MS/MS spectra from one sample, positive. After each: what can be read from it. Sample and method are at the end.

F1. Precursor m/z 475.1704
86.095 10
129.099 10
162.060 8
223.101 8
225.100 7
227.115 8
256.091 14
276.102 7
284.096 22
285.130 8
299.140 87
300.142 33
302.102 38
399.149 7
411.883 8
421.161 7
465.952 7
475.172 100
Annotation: Mass differences fit C6H8O6 to 299.140. By mass alone: 86.095 C5H12N+. It comes off at 286 s.

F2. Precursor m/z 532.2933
120.080 18 C8H10N+
126.021 27 C2H8NO3S+
147.115 7 C11H15+
159.114 8
173.132 7 C13H17+
225.159 10
254.201 11 C19H26+•
299.145 7
307.224 7 C19H31O3+
335.234 15 C24H31O+
460.244 14 C23H40O7S+•
478.261 49 C26H40NO5S+ (3 H2O lost)
479.257 11
494.262 8
496.271 100 C26H42NO6S+ (2 H2O lost)
497.275 54 C26H43NO6S+•
498.293 13
514.281 17 C26H44NO7S+ (H2O lost)
Annotation: Ion formula probably C26H46NO8S+. Estimated probability 0.80. It comes off at 300 s.
Ranked candidates for C26H45NO8S [M+H]+: CCC12CCC(O)CC1C(O)C(O)C1C3CCC(C(C)CCC(=O)NCCS(=O)(=O)O)C3C(O)CC12, p=0.22; CC(CC(O)C(=O)NCCS(=O)(=O)O)C1CC(O)C2C3C(O)CC4CC(O)CCC4(C)C3CCC12C, p=0.13; CC(CCC(=O)NCCS(=O)(=O)O)C1CCC2C3C(O)CC4C(O)C(O)CCC4(C)C3CC(O)C12C, p=0.10; CC(CC(O)C(=O)NCCS(=O)(=O)O)C1CCC2C3C(O)CC4CC(O)CCC4(C)C3CC(O)C12C, p=0.05; not listed, p=0.50

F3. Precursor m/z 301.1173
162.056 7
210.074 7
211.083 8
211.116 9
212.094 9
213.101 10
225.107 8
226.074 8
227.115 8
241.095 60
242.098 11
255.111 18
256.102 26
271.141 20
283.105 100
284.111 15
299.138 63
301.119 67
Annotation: Mass differences fit H2O to 283.105, CH2O2 to 255.111, C2H4O2 to 241.095. It comes off at 275 s.

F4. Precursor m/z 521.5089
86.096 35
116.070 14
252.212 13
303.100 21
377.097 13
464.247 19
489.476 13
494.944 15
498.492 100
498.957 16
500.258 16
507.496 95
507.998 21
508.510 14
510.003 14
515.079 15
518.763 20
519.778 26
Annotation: By mass alone: 116.070 C5H10NO2+, 86.096 C5H12N+. Often a marker: 86.096 (leucine or isoleucine immonium); isomers are possible. It comes off at 278 s.

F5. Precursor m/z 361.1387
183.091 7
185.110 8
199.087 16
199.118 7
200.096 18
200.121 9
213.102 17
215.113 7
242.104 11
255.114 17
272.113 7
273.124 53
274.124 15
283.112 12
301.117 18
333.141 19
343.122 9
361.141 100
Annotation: Mass differences fit CO to 333.141, C2H4O2 to 301.117, C6H10O5 to 199.087. It comes off at 289 s.

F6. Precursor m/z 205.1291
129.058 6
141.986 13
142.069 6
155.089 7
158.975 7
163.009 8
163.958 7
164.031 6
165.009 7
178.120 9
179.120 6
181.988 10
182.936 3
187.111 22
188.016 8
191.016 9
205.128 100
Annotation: Ion formula probably C10H18N2NaO+. This scan alone may not settle the call. It comes off at 296 s.

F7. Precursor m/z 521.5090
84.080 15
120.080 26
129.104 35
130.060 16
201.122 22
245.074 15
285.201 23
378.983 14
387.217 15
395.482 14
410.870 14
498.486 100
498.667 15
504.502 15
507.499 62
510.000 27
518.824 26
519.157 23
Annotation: By mass alone: 120.080 C8H10N+, 84.080 C5H10N+. Often a marker: 120.080 (phenylalanine immonium); isomers are possible. It comes off at 272 s.

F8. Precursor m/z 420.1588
197.106 10 C13H13N2+
210.076 6 C10H12NO4+
225.100 6 C14H13N2O+
241.074 5 C17H9N2+
253.093 7
257.127 8 C15H17N2O2+
283.109 9 C13H19N2O3S+
299.139 100
300.139 19 C18H22NOS+
301.144 7
308.109 7 C19H18NOS+
323.085 5 C18H15N2O2S+ (C2H11NO3 lost)
359.070 6
376.089 11
380.045 5
383.114 5
418.287 6
420.165 7
Annotation: Ion formula probably C20H26N3O5S+. This scan alone may not settle the call. Estimated probability 0.76. It comes off at 284 s.

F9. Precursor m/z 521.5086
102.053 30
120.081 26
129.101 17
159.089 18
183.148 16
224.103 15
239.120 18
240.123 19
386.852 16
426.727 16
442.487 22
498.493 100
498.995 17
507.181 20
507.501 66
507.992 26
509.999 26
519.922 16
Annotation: By mass alone: 120.081 C8H10N+, 102.053 C4H8NO2+. Often a marker: 120.081 (phenylalanine immonium); isomers are possible. It comes off at 273 s.

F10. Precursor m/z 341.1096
153.991 2
210.042 2
220.032 3
223.168 3
238.055 3
256.088 4
261.162 3
275.203 2
279.113 7
281.082 3
292.038 2
298.077 4
301.100 4
311.030 3
323.100 37 C16H16N2NaO4+ (H2O lost)
324.106 5
332.653 3
341.110 100 precursor
Annotation: C16H18N2NaO5+; most likely C16H18N2O5 as [M+Na]+. No structure assigned. This ion alone may not settle the call. Estimated probability 0.79. It comes off at 275 s.

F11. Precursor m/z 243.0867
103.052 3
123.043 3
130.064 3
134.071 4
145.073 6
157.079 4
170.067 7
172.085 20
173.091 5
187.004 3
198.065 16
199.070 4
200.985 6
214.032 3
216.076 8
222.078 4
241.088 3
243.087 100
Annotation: Tentatively lumichrome, Cc1cc2nc3[nH]c(=O)[nH]c(=O)c3nc2cc1C (C12H10N4O2, [M+H]+). It comes off at 283 s.

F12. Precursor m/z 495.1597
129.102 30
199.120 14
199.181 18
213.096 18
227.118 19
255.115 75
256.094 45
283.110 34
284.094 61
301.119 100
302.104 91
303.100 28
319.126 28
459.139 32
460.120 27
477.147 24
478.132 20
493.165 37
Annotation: Formula candidates: C22H27N2O11+, score 0.62. The first would be C22H26N2O11 as [M+H]+. Under C22H27N2O11+: fragments: 478.132 C22H24NO11+, 477.147 C22H25N2O10+, 460.120 C22H22NO10+, 459.139 C22H23N2O9+, 319.126 C16H19N2O5+, 302.104 C9H20NO10+, 301.119 C21H17O2+, 284.094 C9H18NO9+, 256.094 C15H14NO3+, 255.115 C20H15+, 227.118 C14H15N2O+, 213.096 C7H17O7+, 129.102 C6H13N2O+. Mass differences fit H2O to 477.147, H2O + NH3 to 460.120, 2 H2O to 459.139, C6H8O6 to 319.126. It comes off at 268 s.

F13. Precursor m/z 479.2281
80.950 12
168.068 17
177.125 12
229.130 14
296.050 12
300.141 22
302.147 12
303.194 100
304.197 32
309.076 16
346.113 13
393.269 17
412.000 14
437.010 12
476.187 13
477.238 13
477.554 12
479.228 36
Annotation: Mass differences fit C6H8O6 to 303.194. It comes off at 307 s.

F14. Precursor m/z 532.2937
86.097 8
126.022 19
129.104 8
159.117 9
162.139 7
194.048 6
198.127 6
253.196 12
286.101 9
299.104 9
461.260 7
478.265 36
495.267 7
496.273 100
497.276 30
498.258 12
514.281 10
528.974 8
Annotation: Ion formula probably C26H46NO8S+. This scan alone may not settle the call. It comes off at 303 s.

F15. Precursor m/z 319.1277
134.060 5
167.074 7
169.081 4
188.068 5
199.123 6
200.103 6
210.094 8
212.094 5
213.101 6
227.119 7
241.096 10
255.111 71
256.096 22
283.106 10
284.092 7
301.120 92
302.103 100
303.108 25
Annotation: Composition C16H19N2O5+; not identified further. It comes off at 286 s.

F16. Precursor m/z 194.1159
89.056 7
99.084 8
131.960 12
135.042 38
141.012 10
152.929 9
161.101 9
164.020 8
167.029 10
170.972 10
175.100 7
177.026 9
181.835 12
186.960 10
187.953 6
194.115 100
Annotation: Ion formula probably C11H16NO2+. This scan alone may not settle the call. It comes off at 295 s.

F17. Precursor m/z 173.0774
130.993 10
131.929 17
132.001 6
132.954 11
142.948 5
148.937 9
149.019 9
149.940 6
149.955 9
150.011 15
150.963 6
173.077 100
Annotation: Ion formula probably C6H14NaO4+. This ion alone may not settle the call. It comes off at 287 s.

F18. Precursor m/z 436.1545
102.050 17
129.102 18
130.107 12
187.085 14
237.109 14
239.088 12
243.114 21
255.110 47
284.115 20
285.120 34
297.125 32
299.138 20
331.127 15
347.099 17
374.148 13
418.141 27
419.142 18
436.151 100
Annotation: Mass differences fit H2O to 418.141. It comes off at 270 s.

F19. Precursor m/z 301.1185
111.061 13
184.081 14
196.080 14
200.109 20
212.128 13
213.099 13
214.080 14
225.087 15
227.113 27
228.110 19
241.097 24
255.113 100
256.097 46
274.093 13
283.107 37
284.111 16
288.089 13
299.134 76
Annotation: C16H17N2O4+; most likely C16H16N2O4 as [M+H]+. No structure assigned. It comes off at 284 s.

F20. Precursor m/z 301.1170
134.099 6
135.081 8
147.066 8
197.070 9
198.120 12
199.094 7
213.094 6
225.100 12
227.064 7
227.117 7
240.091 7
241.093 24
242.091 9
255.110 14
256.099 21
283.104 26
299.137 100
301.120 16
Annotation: C16H17N2O4+; most likely C16H16N2O4 as [M+H]+. No structure assigned. Some main peaks are unassigned, so the spectrum may be mixed. It comes off at 276 s.

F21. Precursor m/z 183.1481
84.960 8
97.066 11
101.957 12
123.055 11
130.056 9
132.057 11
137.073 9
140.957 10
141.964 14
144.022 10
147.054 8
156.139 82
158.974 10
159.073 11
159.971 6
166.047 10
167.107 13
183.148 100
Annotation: Composition C10H19N2O+; not identified further. This scan alone may not settle the call. It comes off at 295 s.

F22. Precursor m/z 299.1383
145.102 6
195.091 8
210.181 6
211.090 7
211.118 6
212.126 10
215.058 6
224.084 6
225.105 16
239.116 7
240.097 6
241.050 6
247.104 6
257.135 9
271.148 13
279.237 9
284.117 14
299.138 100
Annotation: Ion formula probably C17H19N2O3+. It comes off at 310 s.

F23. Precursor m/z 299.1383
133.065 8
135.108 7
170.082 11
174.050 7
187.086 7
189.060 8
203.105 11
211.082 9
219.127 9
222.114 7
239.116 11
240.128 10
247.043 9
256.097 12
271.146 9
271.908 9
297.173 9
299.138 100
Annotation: C17H19N2O3+; most likely C17H18N2O3 as [M+H]+. No structure assigned. It comes off at 309 s.

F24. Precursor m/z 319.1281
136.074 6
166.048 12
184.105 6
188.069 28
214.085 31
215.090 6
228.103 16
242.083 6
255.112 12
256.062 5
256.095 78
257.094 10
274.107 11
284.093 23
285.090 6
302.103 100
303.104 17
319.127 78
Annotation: Mass differences fit CH3NO to 274.107, CH2O2 + H2O to 255.112. It comes off at 307 s.

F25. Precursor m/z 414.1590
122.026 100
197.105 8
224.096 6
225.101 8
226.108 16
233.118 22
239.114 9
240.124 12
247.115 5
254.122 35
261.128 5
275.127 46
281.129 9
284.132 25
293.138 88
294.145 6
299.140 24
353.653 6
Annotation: Unknown. It comes off at 312 s.

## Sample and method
Organism: Mus musculus
Mass spectrometer: maXis
This injection: health: autism spectrum disorder model
Study: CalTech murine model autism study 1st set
